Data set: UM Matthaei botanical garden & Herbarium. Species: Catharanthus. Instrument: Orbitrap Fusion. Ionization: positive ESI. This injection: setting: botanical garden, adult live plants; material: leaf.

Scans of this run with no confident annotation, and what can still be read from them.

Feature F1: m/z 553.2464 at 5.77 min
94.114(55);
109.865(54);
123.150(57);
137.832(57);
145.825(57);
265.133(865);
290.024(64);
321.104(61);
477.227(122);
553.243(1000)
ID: Ranked ion formulas (unconfirmed): C32H38KN2O4+ 0.18.

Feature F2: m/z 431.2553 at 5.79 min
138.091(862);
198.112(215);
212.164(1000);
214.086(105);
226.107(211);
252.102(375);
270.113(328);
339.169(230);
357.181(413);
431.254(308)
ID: Ion C24H35N2O5+, likely [M+H]+ of C24H34N2O5; structure open.
Fragment ions: 431.254: C24H35N2O5+ (precursor); 357.181: C20H25N2O4+; 270.113: C16H16NO3+; 226.107: C11H16NO4+; 214.086: C13H12NO2+; 212.164: C12H22NO2+; 198.112: C10H16NO3+; 138.091: C8H12NO+

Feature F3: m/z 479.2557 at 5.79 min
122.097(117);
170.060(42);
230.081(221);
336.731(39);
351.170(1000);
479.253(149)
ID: Best ion formula, uncertain: C28H35N2O5+. A better scan would help confirm this.
Fragment ions: 479.253: C28H35N2O5+ (precursor); 351.170: C21H23N2O3+; 230.081: C13H12NO3+; 170.060: C11H8NO+; 122.097: C8H12N+

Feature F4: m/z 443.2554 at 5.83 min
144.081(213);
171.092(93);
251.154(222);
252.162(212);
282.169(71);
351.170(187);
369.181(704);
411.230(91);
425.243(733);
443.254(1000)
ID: Mass differences fit CH4O to 411.230. By mass alone: 171.092 C11H11N2+, 144.081 C10H10N+.

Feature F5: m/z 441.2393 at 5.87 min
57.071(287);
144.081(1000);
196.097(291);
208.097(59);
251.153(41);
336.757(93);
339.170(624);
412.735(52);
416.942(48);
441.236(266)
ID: Best ion formula, uncertain: C25H33N2O5+. A better scan would help confirm this.
Fragment ions: 441.236: C25H33N2O5+ (precursor); 339.170: C20H23N2O3+; 251.153: C17H19N2+; 208.097: C11H14NO3+; 196.097: C10H14NO3+; 144.081: C10H10N+; 57.071: C4H9+

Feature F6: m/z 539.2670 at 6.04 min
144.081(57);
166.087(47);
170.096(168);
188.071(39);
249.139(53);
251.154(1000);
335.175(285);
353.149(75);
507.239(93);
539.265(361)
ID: Ion C32H35N4O4+, likely [M+H]+ of C32H34N4O4; structure open.
Fragment ions: 539.265: C32H35N4O4+ (precursor); 507.239: C31H31N4O3+; 353.149: C20H21N2O4+; 335.175: C21H23N2O2+; 251.154: C17H19N2+; 249.139: C17H17N2+; 170.096: C12H12N+; 166.087: C9H12NO2+; 144.081: C10H10N+
Chance of each structure for C32H34N4O4 [M+H]+: CC=C1CN2CCc3c([nH]c4ccccc34)C2CC1C(C(=O)OC)C1NC(C(=O)O)Cc2c1[nH]c1ccccc21 (in silico), p=15%; not listed, p=85%

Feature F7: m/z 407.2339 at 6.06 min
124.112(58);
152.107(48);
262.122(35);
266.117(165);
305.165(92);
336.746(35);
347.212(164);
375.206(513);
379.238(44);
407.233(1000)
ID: Best ion formula, uncertain: C25H31N2O3+.
Fragment ions: 407.233: C25H31N2O3+ (precursor); 379.238: C24H31N2O2+; 375.206: C24H27N2O2+; 347.212: C23H27N2O+; 305.165: C20H21N2O+; 266.117: C17H16NO2+; 262.122: C18H16NO+; 152.107: C9H14NO+; 124.112: C8H14N+

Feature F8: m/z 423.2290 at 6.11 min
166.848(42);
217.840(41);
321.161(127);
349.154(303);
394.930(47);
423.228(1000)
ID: Best ion formula, uncertain: C25H31N2O4+.
Fragment ions: 423.228: C25H31N2O4+ (precursor); 349.154: C21H21N2O3+; 321.161: C20H21N2O2+
Chance of each structure for C25H30N2O4 [M+H]+: Cc1nc2c(cc1C(OC(C)(C)C)C(=O)O)cc(-c1ccc3c(c1C)CCCO3)n2C, p=10%; not listed, p=90%

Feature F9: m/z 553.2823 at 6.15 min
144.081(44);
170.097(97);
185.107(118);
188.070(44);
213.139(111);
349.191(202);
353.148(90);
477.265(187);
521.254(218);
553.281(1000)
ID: By mass alone: 170.097 C12H12N+, 144.081 C10H10N+.

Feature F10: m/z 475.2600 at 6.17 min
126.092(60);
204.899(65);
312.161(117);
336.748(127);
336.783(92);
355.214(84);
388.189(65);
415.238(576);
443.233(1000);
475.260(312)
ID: Best ion formula, uncertain: C29H35N2O4+.
Fragment ions: 475.260: C29H35N2O4+ (precursor); 443.233: C28H31N2O3+; 415.238: C27H31N2O2+; 312.161: C19H22NO3+; 126.092: C7H12NO+

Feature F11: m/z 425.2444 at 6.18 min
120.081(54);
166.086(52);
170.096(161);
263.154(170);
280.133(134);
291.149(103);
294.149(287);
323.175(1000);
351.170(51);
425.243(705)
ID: Ion C25H33N2O4+, likely [M+H]+ of C25H32N2O4; structure open.
Fragment ions: 425.243: C25H33N2O4+ (precursor); 351.170: C21H23N2O3+; 323.175: C20H23N2O2+; 294.149: C19H20NO2+; 291.149: C19H19N2O+; 280.133: C18H18NO2+; 263.154: C18H19N2+; 170.096: C12H12N+; 166.086: C9H12NO2+; 120.081: C8H10N+

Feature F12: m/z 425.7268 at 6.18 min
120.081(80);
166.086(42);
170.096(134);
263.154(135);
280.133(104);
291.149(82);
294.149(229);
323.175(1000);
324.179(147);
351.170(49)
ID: By mass alone: 170.096 C12H12N+, 120.081 C8H10N+.

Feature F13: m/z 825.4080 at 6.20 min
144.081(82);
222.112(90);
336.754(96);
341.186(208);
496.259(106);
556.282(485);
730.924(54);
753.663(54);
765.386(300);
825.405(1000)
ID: [M+H]+ of C46H56N4O10; best candidate, uncertain: CCC(=O)CC1CN(C=O)CCc2c([nH]c3ccccc23)C(C(=O)OC)(c2cc3c(cc2OC)N(C)C2C(O)(C(=O)OC)C(OC(C)=O)C4(CC)C=CCN5CCC32C54)C1.
Fragment ions: 825.405: C46H57N4O10+ (precursor); 765.386: C44H53N4O8+; 556.282: C33H38N3O5+; 496.259: C31H34N3O3+; 341.186: C20H25N2O3+; 222.112: C12H16NO3+; 144.081: C10H10N+
Chance of each structure for C46H56N4O10 [M+H]+: CCC(=O)CC1CN(C=O)CCc2c([nH]c3ccccc23)C(C(=O)OC)(c2cc3c(cc2OC)N(C)C2C(O)(C(=O)OC)C(OC(C)=O)C4(CC)C=CCN5CCC32C54)C1, p=53%; CCC12C[N+]3([O-])CCc4c([nH]c5ccccc45)C(OC(C)=O)(c4cc5c(cc4OC)N(C)C4C(O)(C(=O)OC)C(OC(C)=O)C6(CC)C=CCN7CCC54C76)CC(C3)C1O2, p=6%; Vincristine, CCC1(O)CC2CN(CCc3c([nH]c4ccccc34)C(C(=O)OC)(c3cc4c(cc3OC)N(C=O)C3C(O)(C(=O)OC)C(OC(C)=O)C5(CC)C=CCN6CCC43C65)C2)C1, p=4%; CCC1(O)CC2CN(CCc3c([nH]c4ccccc34)C(C(=O)OC)(c3ccc4c(c3OC)N(C=O)C3C(O)(C(=O)OC)C(OC(C)=O)C5(CC)C=CCN6CCC43C65)C2)C1, p=4%; not listed, p=33%

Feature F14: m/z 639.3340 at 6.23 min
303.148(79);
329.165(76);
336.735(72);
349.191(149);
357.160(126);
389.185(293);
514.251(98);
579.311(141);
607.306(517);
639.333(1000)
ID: Best ion formula, uncertain: C31H52NaO12+. A better scan would help confirm this.

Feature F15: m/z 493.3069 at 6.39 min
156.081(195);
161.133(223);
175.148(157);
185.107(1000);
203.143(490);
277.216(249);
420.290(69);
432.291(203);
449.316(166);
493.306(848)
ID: Ion C30H41N2O4+, likely [M+H]+ of C30H40N2O4; structure open.
Fragment ions: 493.306: C30H41N2O4+ (precursor); 449.316: C29H41N2O2+; 432.291: C29H38NO2+; 420.290: C28H38NO2+; 277.216: C18H29O2+; 203.143: C14H19O+; 185.107: C12H13N2+; 175.148: C13H19+; 161.133: C12H17+; 156.081: C11H10N+
